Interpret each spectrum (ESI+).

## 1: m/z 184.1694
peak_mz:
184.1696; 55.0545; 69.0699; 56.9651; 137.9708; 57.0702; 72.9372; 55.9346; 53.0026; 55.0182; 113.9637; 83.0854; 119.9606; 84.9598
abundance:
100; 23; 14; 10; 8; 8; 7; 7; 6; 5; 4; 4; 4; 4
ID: Ion formula probably C11H22NO+. Retention 549 s.
Peak assignments: 53.0026: C3HO+ loss of C8H21N; 55.0182: C3H3O+ loss of C8H19N; 55.0545: C4H7+ loss of C7H15NO; 57.0702: C4H9+ loss of C7H13NO; 69.0699: C5H9+ loss of C6H13NO; 83.0854: C6H11+ loss of C5H11NO; 184.1696: precursor

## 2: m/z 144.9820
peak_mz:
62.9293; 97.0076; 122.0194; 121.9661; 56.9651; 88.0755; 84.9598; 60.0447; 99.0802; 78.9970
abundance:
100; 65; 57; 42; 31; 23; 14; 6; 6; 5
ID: Reads as inorganic or metal-containing ion. A better scan would help confirm this. Retention 548 s.

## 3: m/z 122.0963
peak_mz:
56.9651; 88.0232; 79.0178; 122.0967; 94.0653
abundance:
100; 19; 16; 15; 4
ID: The ion is C8H12N+. A better scan would help confirm this. Some main peaks are unassigned, so the spectrum may be mixed. Retention 548 s.

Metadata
Source: Homo sapiens
MS platform: Q Exactive
Study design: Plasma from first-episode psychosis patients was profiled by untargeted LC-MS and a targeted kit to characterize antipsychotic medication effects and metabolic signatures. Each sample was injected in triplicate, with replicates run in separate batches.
Material: plasma
Clinical group: first episode psychosis
Dataset: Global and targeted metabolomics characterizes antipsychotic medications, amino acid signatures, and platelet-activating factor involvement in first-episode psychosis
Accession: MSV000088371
